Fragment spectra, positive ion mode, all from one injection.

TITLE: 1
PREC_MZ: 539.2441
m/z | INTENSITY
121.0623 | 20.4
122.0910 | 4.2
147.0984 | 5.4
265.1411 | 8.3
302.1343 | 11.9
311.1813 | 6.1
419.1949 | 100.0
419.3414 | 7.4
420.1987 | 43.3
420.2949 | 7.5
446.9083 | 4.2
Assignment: Ion formula probably C27H39O11+. A better scan would help confirm this. It comes off at 8.0 min.
Peak formulas, by exact mass: 419.1949 C19H31O10+ (loss of C8H8O); 265.1411 C15H21O4+

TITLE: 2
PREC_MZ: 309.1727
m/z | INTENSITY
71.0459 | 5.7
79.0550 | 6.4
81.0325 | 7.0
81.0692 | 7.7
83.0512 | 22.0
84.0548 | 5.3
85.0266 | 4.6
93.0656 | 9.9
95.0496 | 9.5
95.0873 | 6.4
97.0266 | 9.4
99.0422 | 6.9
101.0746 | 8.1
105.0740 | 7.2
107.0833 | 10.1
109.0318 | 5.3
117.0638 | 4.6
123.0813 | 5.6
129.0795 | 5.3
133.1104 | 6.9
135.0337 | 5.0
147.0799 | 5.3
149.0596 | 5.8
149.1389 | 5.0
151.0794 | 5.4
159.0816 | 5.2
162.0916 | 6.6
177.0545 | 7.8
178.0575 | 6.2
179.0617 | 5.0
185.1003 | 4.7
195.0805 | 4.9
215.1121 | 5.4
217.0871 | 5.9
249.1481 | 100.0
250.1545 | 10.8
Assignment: Likely formula C17H24O5 ([M+H]+, ion C17H25O5+). It comes off at 7.4 min.
Structure candidates for C17H24O5 [M+H]+, most likely first: CC(=O)OCC(CCCC1=CC(=O)OC1)CC(=O)C=C(C)C, p=20%; CC(=O)OC(C(=O)C=C(C)CCCC1=CC(=O)OC1)C(C)C, p=4%; none of these, p=76%
Peak formulas, by exact mass: 249.1481 C15H21O3+ (loss of C2H4O2); 195.0805 C14H11O+ (loss of C3H14O4); 177.0545 C10H9O3+ (loss of C7H16O2); 159.0816 C11H11O+ (loss of C6H14O4); 149.0596 C9H9O2+ (loss of C8H16O3); 147.0799 C10H11O+ (loss of C7H14O4); 123.0813 C8H11O+ (loss of C9H14O4); 99.0422 C5H7O2+; 97.0266 C5H5O2+; 95.0873 C7H11+; 95.0496 C6H7O+; 85.0266 C4H5O2+; 81.0692 C6H9+; 81.0325 C5H5O+; 79.0550 C6H7+

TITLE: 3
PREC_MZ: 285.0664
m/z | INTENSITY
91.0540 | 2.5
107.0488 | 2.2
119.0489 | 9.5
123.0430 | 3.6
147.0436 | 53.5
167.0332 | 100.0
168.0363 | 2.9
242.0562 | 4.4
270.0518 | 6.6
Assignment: Likely calcium adduct ion: CaC11H17O6+. It comes off at 11.7 min.

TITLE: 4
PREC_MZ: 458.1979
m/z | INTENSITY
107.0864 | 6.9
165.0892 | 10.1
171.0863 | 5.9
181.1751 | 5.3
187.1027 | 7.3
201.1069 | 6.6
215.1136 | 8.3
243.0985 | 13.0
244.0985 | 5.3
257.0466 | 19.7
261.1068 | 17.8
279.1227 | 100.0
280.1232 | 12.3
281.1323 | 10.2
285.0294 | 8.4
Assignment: Ion formula probably C21H32NO10+. It comes off at 5.6 min.
Peak formulas, by exact mass: 279.1227 C15H19O5+ (loss of C6H13NO5); 244.0985 C14H14NO3+; 243.0985 C15H15O3+; 165.0892 C10H13O2+; 107.0864 C8H11+

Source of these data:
Organism: Eremophila rostrata
Mass spectrometer: micrOTOF-Q II
Study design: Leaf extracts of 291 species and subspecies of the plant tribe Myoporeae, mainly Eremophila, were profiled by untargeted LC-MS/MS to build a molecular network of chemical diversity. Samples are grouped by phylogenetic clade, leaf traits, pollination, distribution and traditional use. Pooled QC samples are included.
This injection: material: leaf extract; setting: eremean; phylogenetic clade: ag
Title: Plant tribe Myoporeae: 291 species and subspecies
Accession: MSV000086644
